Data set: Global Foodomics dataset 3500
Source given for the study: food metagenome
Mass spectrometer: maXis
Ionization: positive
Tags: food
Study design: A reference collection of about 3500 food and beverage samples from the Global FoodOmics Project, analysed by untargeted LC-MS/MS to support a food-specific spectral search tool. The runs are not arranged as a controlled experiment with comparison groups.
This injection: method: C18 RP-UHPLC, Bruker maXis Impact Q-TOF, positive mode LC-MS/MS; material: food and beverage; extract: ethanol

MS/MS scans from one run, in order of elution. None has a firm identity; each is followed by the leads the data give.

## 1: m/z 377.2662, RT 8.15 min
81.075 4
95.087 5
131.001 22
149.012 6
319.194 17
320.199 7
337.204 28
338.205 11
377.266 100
Ion formula C21H38NaO4+; adduct and structure open. Another ion of the same compound would help confirm this.

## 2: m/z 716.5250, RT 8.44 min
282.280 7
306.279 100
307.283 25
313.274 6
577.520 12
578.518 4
Ion C39H75NO8P+, likely [M+H]+ of C39H74NO8P; structure open. Class: Glycerophospholipids. Estimated probability 0.97.
Candidates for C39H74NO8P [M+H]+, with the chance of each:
LNAPE 16:0/N-18:2, CCCCCC=CCC=CCCCCCCCC(=O)NCCOP(=O)(O)OCC(O)COC(=O)CCCCCCCCCCCCCCC 0.30
CCCCCC=CCC=CCCCCCCCC(=O)NCCOP(=O)(O)OCC(COCCCCCCCCCCCCCC)OC(C)=O 0.08
CCCCCC=CCC=CCCCCCCCC(=O)NCCOP(=O)(O)OCC(COCCCCCCCCCCC(C)C)OC(=O)CC 0.04
not listed 0.58
Peak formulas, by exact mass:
577.520: C37H69O4+
313.274: C19H37O3+
306.279: C20H36NO+
282.280: C18H36NO+

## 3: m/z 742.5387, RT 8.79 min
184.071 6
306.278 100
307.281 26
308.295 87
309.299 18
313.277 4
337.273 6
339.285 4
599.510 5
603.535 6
Best ion formula, uncertain: C41H77NO8P+. Estimated probability 0.68.
Candidates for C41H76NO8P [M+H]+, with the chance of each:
LNAPE 18:1/N-18:2, CCCCCC=CCC=CCCCCCCCC(=O)NCCOP(=O)(O)OCC(O)COC(=O)CCCCCCCC=CCCCCCCCC 0.30
not listed 0.70
Peak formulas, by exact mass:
603.535: C39H71O4+
337.273: C21H37O3+
308.295: C20H38NO+
306.278: C20H36NO+

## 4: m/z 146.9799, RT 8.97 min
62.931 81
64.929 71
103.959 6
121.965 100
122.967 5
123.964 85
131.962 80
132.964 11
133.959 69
Likely inorganic or metal-containing ion. Estimated probability 0.80.

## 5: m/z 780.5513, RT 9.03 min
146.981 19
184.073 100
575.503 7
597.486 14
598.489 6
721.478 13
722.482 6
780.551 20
Best ion formula, uncertain: C42H80NNaO8P+. Class: Glycerophospholipids. Estimated probability 0.62.
Peak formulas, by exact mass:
780.551: C42H80NNaO8P+ precursor
721.478: C39H71NaO8P+ loss of C3H9N
146.981: C2H5NaO4P+

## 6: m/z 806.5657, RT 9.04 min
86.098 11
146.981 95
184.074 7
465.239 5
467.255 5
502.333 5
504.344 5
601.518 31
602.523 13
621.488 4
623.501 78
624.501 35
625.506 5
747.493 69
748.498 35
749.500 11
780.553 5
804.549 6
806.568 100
Best ion formula, uncertain: C44H82NNaO8P+. Class: Glycerophospholipids. Estimated probability 0.74.
Peak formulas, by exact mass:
806.568: C44H82NNaO8P+ precursor
747.493: C41H73NaO8P+ loss of C3H9N
465.239: C23H39NaO6P+
146.981: C2H5NaO4P+

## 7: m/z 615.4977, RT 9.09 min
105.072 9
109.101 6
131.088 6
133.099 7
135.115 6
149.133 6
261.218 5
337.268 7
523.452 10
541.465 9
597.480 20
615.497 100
Best ion formula, uncertain: C39H67O5+.

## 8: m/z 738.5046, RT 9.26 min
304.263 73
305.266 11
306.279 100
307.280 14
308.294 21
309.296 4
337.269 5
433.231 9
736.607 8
Tentatively LNAPE 16:0/N-18:2, CCCCCC=CCC=CCCCCCCCC(=O)NCCOP(=O)(O)OCC(O)COC(=O)CCCCCCCCCCCCCCC or a related isomer (C39H74NO8P, [M+Na]+). Another ion of the same compound would help confirm this. Estimated probability 0.61.
Peak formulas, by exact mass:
306.279: C20H36NO+
304.263: C20H34NO+

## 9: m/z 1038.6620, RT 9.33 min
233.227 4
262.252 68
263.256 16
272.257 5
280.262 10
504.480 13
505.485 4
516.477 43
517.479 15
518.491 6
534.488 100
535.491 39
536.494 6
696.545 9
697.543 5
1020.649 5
Ion C52H96NO19+, likely [M+H]+ of C52H95NO19; structure open. Some main peaks are unassigned, so the spectrum may be mixed.

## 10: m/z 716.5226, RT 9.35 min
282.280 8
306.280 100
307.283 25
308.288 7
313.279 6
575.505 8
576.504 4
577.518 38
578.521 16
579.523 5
Ion C39H75NO8P+, likely [M+H]+ of C39H74NO8P; structure open. Estimated probability 0.95.
Candidates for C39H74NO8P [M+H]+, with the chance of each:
LNAPE 16:0/N-18:2, CCCCCC=CCC=CCCCCCCCC(=O)NCCOP(=O)(O)OCC(O)COC(=O)CCCCCCCCCCCCCCC 0.30
CCCCCC=CCC=CCCCCCCCC(=O)NCCOP(=O)(O)OCC(COCCCCCCCCCCCCCC)OC(C)=O 0.08
CCCCCC=CCC=CCCCCCCCC(=O)NCCOP(=O)(O)OCC(COCCCCCCCCCCC(C)C)OC(=O)CC 0.04
not listed 0.58
Peak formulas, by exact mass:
577.518: C37H69O4+
575.505: C37H67O4+
306.280: C20H36NO+
282.280: C18H36NO+

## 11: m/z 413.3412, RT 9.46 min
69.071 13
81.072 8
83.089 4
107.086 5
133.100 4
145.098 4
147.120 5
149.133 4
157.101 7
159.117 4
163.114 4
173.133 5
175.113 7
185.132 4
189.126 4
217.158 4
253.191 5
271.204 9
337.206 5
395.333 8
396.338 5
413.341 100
Ion C28H45O2+, likely [M+H]+ of C28H44O2; structure open.

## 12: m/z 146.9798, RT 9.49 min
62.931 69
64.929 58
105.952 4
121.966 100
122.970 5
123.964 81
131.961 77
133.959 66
Likely inorganic or metal-containing ion. Estimated probability 0.80.

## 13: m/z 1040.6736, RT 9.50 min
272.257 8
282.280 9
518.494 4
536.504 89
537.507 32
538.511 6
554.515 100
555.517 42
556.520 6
Best ion formula, uncertain: C52H98NO19+. Some main peaks are unassigned, so the spectrum may be mixed.

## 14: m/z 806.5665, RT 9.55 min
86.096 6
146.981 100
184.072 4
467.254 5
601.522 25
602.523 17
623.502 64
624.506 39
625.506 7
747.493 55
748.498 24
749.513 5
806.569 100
Best ion formula, uncertain: C44H82NNaO8P+. Class: Glycerophospholipids. Estimated probability 0.74.
Peak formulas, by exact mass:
806.569: C44H82NNaO8P+ precursor
747.493: C41H73NaO8P+ loss of C3H9N
146.981: C2H5NaO4P+
86.096: C5H12N+

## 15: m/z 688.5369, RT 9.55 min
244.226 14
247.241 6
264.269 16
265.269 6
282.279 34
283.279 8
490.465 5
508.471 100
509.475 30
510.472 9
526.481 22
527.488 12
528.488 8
A weak lead: HexCer 32:1;O3, C38H73NO9, [M+H]+. Estimated probability 0.55.
Peak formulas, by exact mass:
526.481: C32H64NO4+
508.471: C32H62NO3+
490.465: C32H60NO2+
282.279: C18H36NO+
264.269: C18H34N+
247.241: C18H31+

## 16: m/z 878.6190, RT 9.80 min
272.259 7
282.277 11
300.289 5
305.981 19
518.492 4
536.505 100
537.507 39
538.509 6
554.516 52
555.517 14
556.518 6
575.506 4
A weak lead: Hex2Cer 34:1;O3, C46H87NO14, [M+H]+. Estimated probability 0.73.
Peak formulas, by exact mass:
575.506: C37H67O4+
554.516: C34H68NO4+
536.505: C34H66NO3+
518.492: C34H64NO2+
300.289: C18H38NO2+
272.259: C16H34NO2+

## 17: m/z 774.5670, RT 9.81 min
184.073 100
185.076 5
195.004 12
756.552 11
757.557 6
Ion C42H81NO9P+, likely [M+H]+ of C42H80NO9P; structure open. Class: Glycerophospholipids. Estimated probability 0.94.
Peak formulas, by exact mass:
756.552: C42H79NO8P+ loss of H2O
184.073: C5H15NO4P+

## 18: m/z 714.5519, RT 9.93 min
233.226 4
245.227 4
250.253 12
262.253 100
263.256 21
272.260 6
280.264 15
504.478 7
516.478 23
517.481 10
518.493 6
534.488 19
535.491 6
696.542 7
A weak lead: HexCer 34:2;O3, C40H75NO9, [M+H]+. Estimated probability 0.53.
Peak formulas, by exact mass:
696.542: C40H74NO8+ loss of H2O
534.488: C34H64NO3+
518.493: C34H64NO2+
516.478: C34H62NO2+
504.478: C33H62NO2+
280.264: C18H34NO+
272.260: C16H34NO2+
262.253: C18H32N+
250.253: C17H32N+
245.227: C18H29+
233.226: C17H29+

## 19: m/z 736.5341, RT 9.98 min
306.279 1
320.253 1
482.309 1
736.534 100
A weak lead: HexCer 34:2;O3, C40H75NO9, [M+Na]+. Estimated probability 0.60.
Peak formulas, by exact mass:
736.534: C40H75NNaO9+ precursor
482.309: C24H45NNaO7+
306.279: C20H36NO+

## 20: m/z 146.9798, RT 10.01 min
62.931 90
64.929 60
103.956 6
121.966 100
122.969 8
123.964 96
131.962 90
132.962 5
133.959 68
Likely inorganic or metal-containing ion. Estimated probability 0.80.

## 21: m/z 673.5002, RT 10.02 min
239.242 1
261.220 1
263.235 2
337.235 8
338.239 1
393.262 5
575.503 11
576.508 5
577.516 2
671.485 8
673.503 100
Best ion formula, uncertain: C39H70NaO7+.
Peak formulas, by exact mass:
673.503: C39H70NaO7+ precursor
337.235: C18H34NaO4+
263.235: C16H32NaO+
261.220: C16H30NaO+

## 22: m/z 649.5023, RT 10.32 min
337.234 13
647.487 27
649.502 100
Best ion formula, uncertain: C37H70NaO7+. A better scan would help confirm this.
